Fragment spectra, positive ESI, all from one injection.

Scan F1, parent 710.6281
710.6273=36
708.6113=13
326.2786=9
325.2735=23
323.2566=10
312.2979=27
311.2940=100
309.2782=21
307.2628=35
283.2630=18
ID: Ion formula probably C43H84NO6+. Estimated probability 0.51. RT 10.9 min.
Peak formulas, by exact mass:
- 710.6273 C43H84NO6+ (precursor)
- 325.2735 C20H37O3+
- 323.2566 C20H35O3+
- 311.2940 C20H39O2+
- 309.2782 C20H37O2+
- 307.2628 C20H35O2+
- 283.2630 C18H35O2+

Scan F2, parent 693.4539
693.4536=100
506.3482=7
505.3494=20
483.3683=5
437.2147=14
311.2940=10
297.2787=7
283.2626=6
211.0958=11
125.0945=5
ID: Ion formula probably C37H66NaO10+. RT 10.9 min.
Peak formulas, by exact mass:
- 693.4536 C37H66NaO10+ (precursor)
- 437.2147 C21H34NaO8+
- 311.2940 C20H39O2+
- 297.2787 C19H37O2+
- 283.2626 C18H35O2+

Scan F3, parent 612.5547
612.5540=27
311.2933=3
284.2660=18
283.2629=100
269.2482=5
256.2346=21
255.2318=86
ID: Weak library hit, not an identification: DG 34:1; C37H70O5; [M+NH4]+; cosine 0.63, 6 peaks. Tentative formulas, best first: C37H74NO5+ (74% of fragment height). If right, neutral C37H70O5, [M+NH4]+. Under C37H74NO5+: fragment formulas: 283.2629 C18H35O2+, 269.2482 C17H33O2+, 255.2318 C16H31O2+. RT 11.0 min.

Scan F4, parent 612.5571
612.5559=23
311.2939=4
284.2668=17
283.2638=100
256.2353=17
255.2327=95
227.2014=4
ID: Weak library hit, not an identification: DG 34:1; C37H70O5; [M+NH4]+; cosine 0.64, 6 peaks. No confident formula. RT 11.0 min.

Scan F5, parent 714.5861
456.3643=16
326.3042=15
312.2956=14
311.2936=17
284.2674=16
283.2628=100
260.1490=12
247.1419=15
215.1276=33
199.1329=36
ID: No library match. Tentative formulas, best first: C41H80NO8+ (84% of fragment height). If right, neutral C41H79NO8, [M+H]+. Under C41H80NO8+: fragment formulas: 456.3643 C26H50NO5+, 326.3042 C20H40NO2+, 311.2936 C20H39O2+, 283.2628 C18H35O2+, 260.1490 C12H22NO5+, 215.1276 C11H19O4+, 199.1329 C11H19O3+. RT 11.0 min.

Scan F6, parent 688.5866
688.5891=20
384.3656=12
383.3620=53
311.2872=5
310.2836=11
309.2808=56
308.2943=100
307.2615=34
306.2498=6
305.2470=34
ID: Ion formula probably C41H79NNaO5+. Another ion of the same compound would help confirm this. Estimated probability 0.73. RT 11.0 min.
Peak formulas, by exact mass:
- 688.5891 C41H79NNaO5+ (precursor)
- 309.2808 C20H37O2+

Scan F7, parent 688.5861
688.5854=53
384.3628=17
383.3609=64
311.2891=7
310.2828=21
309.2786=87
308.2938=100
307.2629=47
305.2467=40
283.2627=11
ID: Ion formula probably C41H79NNaO5+. Another ion of the same compound would help confirm this. Estimated probability 0.75. RT 11.1 min.
Peak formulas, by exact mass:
- 688.5854 C41H79NNaO5+ (precursor)
- 283.2627 C18H35O2+

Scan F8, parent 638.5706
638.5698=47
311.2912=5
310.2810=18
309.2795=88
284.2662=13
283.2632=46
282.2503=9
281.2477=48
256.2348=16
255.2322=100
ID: Ion C39H76NO5+, likely [M]+ of C39H76NO5; structure open. Estimated probability 0.76. RT 11.1 min.
Peak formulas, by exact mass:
- 638.5698 C39H76NO5+ (precursor)
- 311.2912 C20H39O2+
- 309.2795 C20H37O2+
- 283.2632 C18H35O2+
- 281.2477 C18H33O2+
- 255.2322 C16H31O2+
Candidates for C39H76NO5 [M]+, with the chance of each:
- 15% CCCCCCCCC=CCCCCCCCC(=O)OCC[N+](C)(CCO)CCOC(=O)CCCCCCCCCCCCC (in silico)
- 85% other

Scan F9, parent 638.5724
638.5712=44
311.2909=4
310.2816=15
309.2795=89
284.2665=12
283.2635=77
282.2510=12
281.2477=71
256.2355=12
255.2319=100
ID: Ion C39H76NO5+, likely [M]+ of C39H76NO5; structure open. Estimated probability 0.76. RT 11.1 min.
Peak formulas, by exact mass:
- 638.5712 C39H76NO5+ (precursor)
- 311.2909 C20H39O2+
- 309.2795 C20H37O2+
- 283.2635 C18H35O2+
- 281.2477 C18H33O2+
- 255.2319 C16H31O2+
Candidates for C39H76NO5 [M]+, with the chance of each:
- 15% CCCCCCCCC=CCCCCCCCC(=O)OCC[N+](C)(CCO)CCOC(=O)CCCCCCCCCCCCC (in silico)
- 85% other

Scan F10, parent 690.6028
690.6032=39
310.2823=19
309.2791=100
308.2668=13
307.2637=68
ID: Ion C43H80NO5+, likely [M]+ of C43H80NO5; structure open. Estimated probability 0.75. RT 11.2 min.
Peak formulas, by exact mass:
- 690.6032 C43H80NO5+ (precursor)
- 309.2791 C20H37O2+
- 307.2637 C20H35O2+
Candidates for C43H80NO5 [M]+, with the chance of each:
- 34% CCCCCC=CCC=CCCCCCCCC(=O)OCC[N+](C)(CCO)CCOC(=O)CCCCCCCC=CCCCCCCCC
- 66% other

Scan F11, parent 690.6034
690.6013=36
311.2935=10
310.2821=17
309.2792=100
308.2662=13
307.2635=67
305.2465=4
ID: Ion C43H80NO5+, likely [M]+ of C43H80NO5; structure open. Estimated probability 0.75. RT 11.2 min.
Peak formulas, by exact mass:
- 690.6013 C43H80NO5+ (precursor)
- 311.2935 C20H39O2+
- 309.2792 C20H37O2+
- 307.2635 C20H35O2+
- 305.2465 C20H33O2+
Candidates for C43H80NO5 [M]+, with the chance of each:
- 34% CCCCCC=CCC=CCCCCCCCC(=O)OCC[N+](C)(CCO)CCOC(=O)CCCCCCCC=CCCCCCCCC
- 66% other

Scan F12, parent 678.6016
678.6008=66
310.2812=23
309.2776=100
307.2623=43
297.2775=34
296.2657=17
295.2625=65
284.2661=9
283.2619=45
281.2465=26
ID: Ion formula probably C42H80NO5+. Estimated probability 0.54. RT 11.3 min.
Peak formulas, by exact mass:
- 678.6008 C42H80NO5+ (precursor)
- 309.2776 C20H37O2+
- 307.2623 C20H35O2+
- 297.2775 C19H37O2+
- 295.2625 C19H35O2+
- 283.2619 C18H35O2+
- 281.2465 C18H33O2+
Candidates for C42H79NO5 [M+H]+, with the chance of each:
- 20% CCCCCCCCC=CCCCCCCCC(=O)OCCN(CCO)CCOC(=O)CCCCCCCC=CCCCCCCCC
- 80% other

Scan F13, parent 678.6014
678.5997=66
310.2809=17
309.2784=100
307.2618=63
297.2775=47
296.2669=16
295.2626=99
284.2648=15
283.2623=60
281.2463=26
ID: Ion formula probably C42H80NO5+. Estimated probability 0.54. RT 11.3 min.
Peak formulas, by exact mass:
- 678.5997 C42H80NO5+ (precursor)
- 309.2784 C20H37O2+
- 307.2618 C20H35O2+
- 297.2775 C19H37O2+
- 295.2626 C19H35O2+
- 283.2623 C18H35O2+
- 281.2463 C18H33O2+
Candidates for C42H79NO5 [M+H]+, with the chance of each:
- 20% CCCCCCCCC=CCCCCCCCC(=O)OCCN(CCO)CCOC(=O)CCCCCCCC=CCCCCCCCC
- 80% other

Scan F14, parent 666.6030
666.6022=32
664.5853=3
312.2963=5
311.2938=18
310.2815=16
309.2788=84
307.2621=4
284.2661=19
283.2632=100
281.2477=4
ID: Ion C41H80NO5+, likely [M]+ of C41H80NO5; structure open. Estimated probability 0.88. RT 11.3 min.
Peak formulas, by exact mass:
- 666.6022 C41H80NO5+ (precursor)
- 311.2938 C20H39O2+
- 309.2788 C20H37O2+
- 283.2632 C18H35O2+
Candidates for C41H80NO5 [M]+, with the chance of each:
- 20% CCCCCCCCC=CCCCCCCCC(=O)OCC[N+](C)(CCO)CCOC(=O)CCCCCCCCCCCCCCC (in silico)
- 80% other

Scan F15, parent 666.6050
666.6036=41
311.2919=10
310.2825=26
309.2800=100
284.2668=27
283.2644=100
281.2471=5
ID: Ion C41H80NO5+, likely [M]+ of C41H80NO5; structure open. Estimated probability 0.88. RT 11.4 min.
Peak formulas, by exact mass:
- 666.6036 C41H80NO5+ (precursor)
- 311.2919 C20H39O2+
- 309.2800 C20H37O2+
- 283.2644 C18H35O2+
- 281.2471 C18H33O2+
Candidates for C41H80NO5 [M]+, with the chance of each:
- 20% CCCCCCCCC=CCCCCCCCC(=O)OCC[N+](C)(CCO)CCOC(=O)CCCCCCCCCCCCCCC (in silico)
- 80% other

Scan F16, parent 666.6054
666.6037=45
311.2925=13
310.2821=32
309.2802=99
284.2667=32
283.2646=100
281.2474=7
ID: Ion C41H80NO5+, likely [M]+ of C41H80NO5; structure open. Estimated probability 0.88. RT 11.4 min.
Peak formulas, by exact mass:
- 666.6037 C41H80NO5+ (precursor)
- 311.2925 C20H39O2+
- 309.2802 C20H37O2+
- 283.2646 C18H35O2+
- 281.2474 C18H33O2+
Candidates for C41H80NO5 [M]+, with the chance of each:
- 20% CCCCCCCCC=CCCCCCCCC(=O)OCC[N+](C)(CCO)CCOC(=O)CCCCCCCCCCCCCCC (in silico)
- 80% other

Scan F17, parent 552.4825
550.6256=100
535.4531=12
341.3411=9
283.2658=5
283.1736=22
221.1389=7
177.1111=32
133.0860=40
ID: Ion C30H66NO7+, likely [M+NH4]+ of C30H62O7; structure open. Estimated probability 0.85. RT 11.4 min.
Peak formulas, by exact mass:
- 535.4531 C30H63O7+ loss of NH3
- 283.2658 C18H35O2+
- 283.1736 C12H27O7+
Candidates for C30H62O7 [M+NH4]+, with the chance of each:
- 48% CCCCCCCCCCCCCCCCCCOCCOCCOCCOCCOCCOCCO
- 52% other

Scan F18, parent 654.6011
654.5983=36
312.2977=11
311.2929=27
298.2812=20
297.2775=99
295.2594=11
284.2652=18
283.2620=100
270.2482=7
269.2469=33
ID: Ion formula probably C40H80NO5+. RT 11.6 min.
Peak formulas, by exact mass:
- 654.5983 C40H80NO5+ (precursor)
- 311.2929 C20H39O2+
- 297.2775 C19H37O2+
- 283.2620 C18H35O2+
- 269.2469 C17H33O2+

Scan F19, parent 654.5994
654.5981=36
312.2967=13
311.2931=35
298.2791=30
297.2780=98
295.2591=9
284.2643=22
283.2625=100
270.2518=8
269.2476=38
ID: Ion formula probably C40H80NO5+. RT 11.6 min.
Peak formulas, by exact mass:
- 654.5981 C40H80NO5+ (precursor)
- 311.2931 C20H39O2+
- 297.2780 C19H37O2+
- 283.2625 C18H35O2+
- 269.2476 C17H33O2+

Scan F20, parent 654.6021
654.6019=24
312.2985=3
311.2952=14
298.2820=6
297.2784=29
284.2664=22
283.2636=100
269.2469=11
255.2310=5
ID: Ion formula probably C40H80NO5+. RT 11.8 min.
Peak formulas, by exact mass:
- 654.6019 C40H80NO5+ (precursor)
- 311.2952 C20H39O2+
- 297.2784 C19H37O2+
- 283.2636 C18H35O2+
- 269.2469 C17H33O2+
- 255.2310 C16H31O2+

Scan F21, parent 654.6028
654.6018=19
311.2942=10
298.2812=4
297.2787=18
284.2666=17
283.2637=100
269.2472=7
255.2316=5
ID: Ion formula probably C40H80NO5+. RT 11.8 min.
Peak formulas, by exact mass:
- 654.6018 C40H80NO5+ (precursor)
- 311.2942 C20H39O2+
- 297.2787 C19H37O2+
- 283.2637 C18H35O2+
- 269.2472 C17H33O2+
- 255.2316 C16H31O2+

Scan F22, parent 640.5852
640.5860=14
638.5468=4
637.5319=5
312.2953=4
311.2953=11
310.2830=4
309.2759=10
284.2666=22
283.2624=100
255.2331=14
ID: Ion formula probably C39H78NO5+. RT 11.9 min.
Peak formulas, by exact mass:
- 640.5860 C39H78NO5+ (precursor)
- 311.2953 C20H39O2+
- 309.2759 C20H37O2+
- 283.2624 C18H35O2+
- 255.2331 C16H31O2+

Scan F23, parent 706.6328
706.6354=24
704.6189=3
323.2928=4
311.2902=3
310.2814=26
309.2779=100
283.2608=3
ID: Ion C44H84NO5+, likely [M]+ of C44H84NO5; structure open. Estimated probability 0.76. RT 11.9 min.
Peak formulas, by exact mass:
- 706.6354 C44H84NO5+ (precursor)
- 309.2779 C20H37O2+
Candidates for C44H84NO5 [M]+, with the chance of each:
- 9% CCCCCCCCC=CCCCCCCCC(=O)OCC[N+](C)(CCOC(=O)CCCCCCCC=CCCCCCCCC)CC(C)O
- 4% CCCCCCCCC=CCCCCCCCC(=O)OCC[N+](C)(CCOC)CCOC(=O)CCCCCCCC=CCCCCCCCC (in silico)
- 4% CCCCCCCCC=CCCCCCCCC(=O)OCC[N+](C)(CCCO)CCOC(=O)CCCCCCCC=CCCCCCCCC (in silico)
- 83% other

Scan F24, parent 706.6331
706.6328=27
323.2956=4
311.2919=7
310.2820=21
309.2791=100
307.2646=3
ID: Ion C44H84NO5+, likely [M]+ of C44H84NO5; structure open. Estimated probability 0.76. RT 11.9 min.
Peak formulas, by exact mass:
- 706.6328 C44H84NO5+ (precursor)
- 311.2919 C20H39O2+
- 309.2791 C20H37O2+
Candidates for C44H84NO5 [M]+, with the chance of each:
- 9% CCCCCCCCC=CCCCCCCCC(=O)OCC[N+](C)(CCOC(=O)CCCCCCCC=CCCCCCCCC)CC(C)O
- 4% CCCCCCCCC=CCCCCCCCC(=O)OCC[N+](C)(CCOC)CCOC(=O)CCCCCCCC=CCCCCCCCC (in silico)
- 4% CCCCCCCCC=CCCCCCCCC(=O)OCC[N+](C)(CCCO)CCOC(=O)CCCCCCCC=CCCCCCCCC (in silico)
- 83% other

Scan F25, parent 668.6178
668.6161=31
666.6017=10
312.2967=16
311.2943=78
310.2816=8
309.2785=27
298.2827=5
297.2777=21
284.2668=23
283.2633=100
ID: Ion formula probably C41H82NO5+. RT 11.9 min.
Peak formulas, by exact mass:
- 668.6161 C41H82NO5+ (precursor)
- 311.2943 C20H39O2+
- 309.2785 C20H37O2+
- 297.2777 C19H37O2+
- 283.2633 C18H35O2+

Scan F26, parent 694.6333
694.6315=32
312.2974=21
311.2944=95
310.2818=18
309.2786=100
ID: Ion formula probably C43H84NO5+. Estimated probability 0.59. RT 12.2 min.
Peak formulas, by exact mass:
- 694.6315 C43H84NO5+ (precursor)
- 311.2944 C20H39O2+
- 309.2786 C20H37O2+
Candidates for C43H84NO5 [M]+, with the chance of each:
- 48% CCCCCCCCC=CCCCCCCCC(=O)OCC[N+](C)(CCO)CCOC(=O)CCCCCCCCCCCCCCCCC
- 52% other

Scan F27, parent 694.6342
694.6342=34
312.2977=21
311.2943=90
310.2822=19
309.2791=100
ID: Ion formula probably C43H84NO5+. RT 12.2 min.
Peak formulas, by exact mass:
- 694.6342 C43H84NO5+ (precursor)
- 311.2943 C20H39O2+
- 309.2791 C20H37O2+

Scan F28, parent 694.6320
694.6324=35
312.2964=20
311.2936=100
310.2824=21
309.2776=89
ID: Ion formula probably C43H84NO5+. Estimated probability 0.59. RT 13.3 min.
Peak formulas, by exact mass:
- 694.6324 C43H84NO5+ (precursor)
- 311.2936 C20H39O2+
- 309.2776 C20H37O2+
Candidates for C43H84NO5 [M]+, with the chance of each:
- 48% CCCCCCCCC=CCCCCCCCC(=O)OCC[N+](C)(CCO)CCOC(=O)CCCCCCCCCCCCCCCCC
- 52% other

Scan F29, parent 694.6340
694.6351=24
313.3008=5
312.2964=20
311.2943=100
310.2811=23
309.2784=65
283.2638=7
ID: Ion formula probably C43H84NO5+. Estimated probability 0.59. RT 13.3 min.
Peak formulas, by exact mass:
- 694.6351 C43H84NO5+ (precursor)
- 311.2943 C20H39O2+
- 309.2784 C20H37O2+
- 283.2638 C18H35O2+
Candidates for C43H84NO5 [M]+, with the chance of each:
- 48% CCCCCCCCC=CCCCCCCCC(=O)OCC[N+](C)(CCO)CCOC(=O)CCCCCCCCCCCCCCCCC
- 52% other

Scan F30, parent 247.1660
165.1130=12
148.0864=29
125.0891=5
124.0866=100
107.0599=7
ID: Ion formula probably C12H19N6+. Estimated probability 0.74. RT 14.3 min.
Peak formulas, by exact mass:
- 165.1130 C8H13N4+ loss of C4H6N2
- 148.0864 C8H10N3+ loss of C4H9N3
- 124.0866 C6H10N3+
- 107.0599 C6H7N2+

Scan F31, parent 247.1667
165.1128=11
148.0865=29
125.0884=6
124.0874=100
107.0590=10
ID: Ion formula probably C12H19N6+. Estimated probability 0.74. RT 14.3 min.
Peak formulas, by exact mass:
- 165.1128 C8H13N4+ loss of C4H6N2
- 148.0865 C8H10N3+ loss of C4H9N3
- 124.0874 C6H10N3+
- 107.0590 C6H7N2+

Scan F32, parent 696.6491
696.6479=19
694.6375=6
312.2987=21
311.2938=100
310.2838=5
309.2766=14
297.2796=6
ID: Ion formula probably C43H86NO5+. Estimated probability 0.61. RT 15.9 min.
Peak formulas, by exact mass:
- 696.6479 C43H86NO5+ (precursor)
- 311.2938 C20H39O2+
- 309.2766 C20H37O2+
- 297.2796 C19H37O2+
Candidates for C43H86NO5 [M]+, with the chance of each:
- 47% 2-hydroxyethyl-methyl-bis(2-octadecanoyloxyethyl)azanium, CCCCCCCCCCCCCCCCCC(=O)OCC[N+](C)(CCO)CCOC(=O)CCCCCCCCCCCCCCCCC
- 53% other

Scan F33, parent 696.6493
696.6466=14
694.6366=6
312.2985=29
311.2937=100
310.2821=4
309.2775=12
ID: Ion formula probably C43H86NO5+. Estimated probability 0.61. RT 15.9 min.
Peak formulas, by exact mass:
- 696.6466 C43H86NO5+ (precursor)
- 311.2937 C20H39O2+
- 309.2775 C20H37O2+
Candidates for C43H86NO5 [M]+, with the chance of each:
- 47% 2-hydroxyethyl-methyl-bis(2-octadecanoyloxyethyl)azanium, CCCCCCCCCCCCCCCCCC(=O)OCC[N+](C)(CCO)CCOC(=O)CCCCCCCCCCCCCCCCC
- 53% other

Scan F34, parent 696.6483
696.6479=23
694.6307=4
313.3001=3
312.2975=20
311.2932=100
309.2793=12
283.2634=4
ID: Ion formula probably C43H86NO5+. Estimated probability 0.61. RT 15.9 min.
Peak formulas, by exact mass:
- 696.6479 C43H86NO5+ (precursor)
- 311.2932 C20H39O2+
- 309.2793 C20H37O2+
- 283.2634 C18H35O2+
Candidates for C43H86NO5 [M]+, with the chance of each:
- 47% 2-hydroxyethyl-methyl-bis(2-octadecanoyloxyethyl)azanium, CCCCCCCCCCCCCCCCCC(=O)OCC[N+](C)(CCO)CCOC(=O)CCCCCCCCCCCCCCCCC
- 53% other

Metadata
Study organism: Homo sapiens
Mass spectrometer: maXis
Preparation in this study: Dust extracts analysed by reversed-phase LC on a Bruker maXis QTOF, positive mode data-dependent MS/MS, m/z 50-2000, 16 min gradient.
Material: child mattress dust
Health: no asthma
Data set: Mattress Dust
Accession: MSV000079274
